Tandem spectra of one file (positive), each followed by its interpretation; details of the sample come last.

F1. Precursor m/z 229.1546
(229.156, 22) = precursor
(207.024, 14)
(172.952, 25)
(154.942, 16)
(116.071, 100) = C5H10NO2+
(86.097, 87) = C5H12N+
(72.081, 45) = C4H10N+
(70.066, 32) = C4H8N+
(67.055, 14) = C5H7+
(56.965, 14)
Annotation: Likely formula C11H20N2O3 ([M+H]+, ion C11H21N2O3+). Class: Carboxylic acids and derivatives. RT = 106 s.
Structure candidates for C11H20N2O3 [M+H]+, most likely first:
Leucylproline, CC(C)CC(N)C(=O)N1CCCC1C(=O)O (22%)
H-Ile-Pro-OH, CCC(C)C(N)C(=O)N1CCCC1C(=O)O (13%)
something else (65%)

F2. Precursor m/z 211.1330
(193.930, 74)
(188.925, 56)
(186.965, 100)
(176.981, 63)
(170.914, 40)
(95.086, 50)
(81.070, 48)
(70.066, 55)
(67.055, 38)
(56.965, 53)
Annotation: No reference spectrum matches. Formula: undetermined. Small ions: 95.086 C7H11+, 81.070 C6H9+, 67.055 C5H7+. RT = 106 s

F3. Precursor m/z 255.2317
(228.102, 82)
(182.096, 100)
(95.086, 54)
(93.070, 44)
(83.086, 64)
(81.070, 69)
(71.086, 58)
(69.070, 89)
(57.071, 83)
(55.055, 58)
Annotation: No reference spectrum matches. Formula: undetermined. Small ions: 95.086 C7H11+, 83.086 C6H11+, 81.070 C6H9+, 71.086 C5H11+, 69.070 C5H9+, 57.071 C4H9+, 55.055 C4H7+. RT = 107 s

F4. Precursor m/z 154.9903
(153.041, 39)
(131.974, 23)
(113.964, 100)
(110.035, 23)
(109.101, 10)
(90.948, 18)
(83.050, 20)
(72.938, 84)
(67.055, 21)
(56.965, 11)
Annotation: Probably not a sample metabolite as such: iron adduct ion, FeC4H7N2O+. RT = 108 s

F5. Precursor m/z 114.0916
(114.091, 37) = precursor
(96.008, 27)
(87.044, 14)
(72.938, 33)
(70.066, 100) = C4H8N+ loss of C2H4O
(70.029, 46) = C3H4NO+ loss of C3H8
(69.070, 7) = C5H9+ loss of CH3NO
(69.034, 8) = C4H5O+ loss of C2H7N
(68.050, 13) = C4H6N+ loss of C2H6O
(59.050, 10) = C3H7O+ loss of C3H5N
Annotation: Likely formula C6H11NO ([M+H]+, ion C6H12NO+). RT = 108 s.
Structure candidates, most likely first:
Aminocaproic acid, NCCCCCC(=O)O as [M+H-H2O]+ (7%)
2,4,5-trimethyl-2,5-dihydro-1,3-oxazole, CC1=NC(C)OC1C as [M+H]+ (4%)
2-[[(1E)-buta-1,3-dienyl]amino]ethanol, C=CC=CNCCO as [M+H]+ (3%)
something else (86%)

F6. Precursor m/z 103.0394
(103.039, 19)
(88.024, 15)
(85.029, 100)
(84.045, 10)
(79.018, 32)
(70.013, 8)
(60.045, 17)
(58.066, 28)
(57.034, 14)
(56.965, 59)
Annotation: Likely formula C4H6O3 ([M+H]+, ion C4H7O3+). Much of the strong signal is not assigned to this ion. RT = 108 s

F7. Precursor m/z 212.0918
(193.930, 100)
(188.924, 92)
(98.060, 56) = C5H8NO+
(95.086, 78) = C7H11+
(86.097, 56)
(81.070, 62) = C6H9+
(70.066, 78) = C4H8N+
(69.070, 60) = C5H9+
(56.965, 78)
(55.055, 55) = C4H7+
Annotation: Best ion formula, uncertain: C10H14NO4+. This scan alone may not settle the call. RT = 108 s

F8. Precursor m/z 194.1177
(194.117, 100) = precursor
(190.963, 16)
(188.924, 19)
(172.952, 73)
(154.941, 31)
(135.044, 83) = C8H7O2+ loss of C3H9N
(120.081, 16) = C8H10N+ loss of C3H6O2
(107.049, 16) = C7H7O+ loss of C4H9NO
(89.060, 15)
(58.066, 22) = C3H8N+
Annotation: Likely formula C11H15NO2 ([M+H]+, ion C11H16NO2+). RT = 108 s

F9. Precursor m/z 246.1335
(246.133, 92) = precursor
(228.123, 40) = C11H18NO4+ loss of H2O
(113.035, 60)
(95.086, 25) = C7H11+
(93.070, 30) = C7H9+
(91.055, 22) = C7H7+
(85.029, 100) = C4H5O2+
(84.081, 34) = C5H10N+
(81.070, 30) = C6H9+
(67.055, 22) = C5H7+
Annotation: Best ion formula, uncertain: C11H20NO5+. This ion alone may not settle the call. RT = 109 s

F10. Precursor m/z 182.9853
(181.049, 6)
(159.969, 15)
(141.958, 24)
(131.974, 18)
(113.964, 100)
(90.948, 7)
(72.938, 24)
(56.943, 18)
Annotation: Probably not a sample metabolite as such: iron adduct ion, FeC5H7N2O2+. RT = 109 s

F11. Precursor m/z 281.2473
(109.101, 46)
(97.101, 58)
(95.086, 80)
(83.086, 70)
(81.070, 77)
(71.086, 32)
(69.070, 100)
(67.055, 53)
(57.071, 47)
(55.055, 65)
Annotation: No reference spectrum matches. Formula: undetermined. Small ions: 109.101 C8H13+, 97.101 C7H13+, 95.086 C7H11+, 83.086 C6H11+, 81.070 C6H9+, 71.086 C5H11+, 69.070 C5H9+, 67.055 C5H7+, 57.071 C4H9+, 55.055 C4H7+. RT = 109 s

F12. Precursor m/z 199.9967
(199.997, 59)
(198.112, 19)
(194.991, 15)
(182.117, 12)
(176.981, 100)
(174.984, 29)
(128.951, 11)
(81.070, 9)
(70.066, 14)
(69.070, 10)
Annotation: Probably not a sample metabolite as such: iron adduct ion, FeC2H9N4O2Na+. RT = 109 s

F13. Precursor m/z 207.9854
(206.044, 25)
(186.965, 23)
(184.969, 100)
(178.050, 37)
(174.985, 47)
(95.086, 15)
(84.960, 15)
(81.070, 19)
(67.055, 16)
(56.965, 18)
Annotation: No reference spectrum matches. Formula: undetermined. RT = 110 s

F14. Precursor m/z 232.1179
(232.117, 26) = precursor
(230.137, 11)
(185.039, 9)
(105.070, 10) = C8H9+
(86.097, 31) = C5H12N+
(84.960, 14)
(81.070, 9) = C6H9+
(72.081, 100) = C4H10N+
(70.066, 14) = C4H8N+
(55.055, 13) = C4H7+
Annotation: Best ion formula, uncertain: C10H18NO5+. This ion alone may not settle the call. RT = 110 s

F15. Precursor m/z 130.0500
(130.050, 15) = precursor
(128.070, 8)
(97.008, 7)
(86.097, 72)
(85.048, 6)
(84.081, 8)
(84.045, 100) = C4H6NO+ loss of CH2O2
(82.066, 9)
Annotation: Likely Pyroglutamic acid, O=C1CCC(C(=O)O)N1 or a close isomer (C5H7NO3, [M+H]+). RT = 110 s.
Structure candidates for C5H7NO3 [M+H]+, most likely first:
Pyroglutamic acid, O=C1CCC(C(=O)O)N1 (38%)
4-hydroxy-2,3-dihydro-1H-pyrrole-2-carboxylic acid, O=C(O)C1CC(O)=CN1 (3%)
something else (59%)

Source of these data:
Sample origin: Mus musculus
Instrument: Q Exactive Plus
Time: 17 days after infection
Treatment: infected, carnitine
Method: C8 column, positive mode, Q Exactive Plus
Material: oesophagus
Strain: C3H/HeJ
Health: acute Chagas disease
Data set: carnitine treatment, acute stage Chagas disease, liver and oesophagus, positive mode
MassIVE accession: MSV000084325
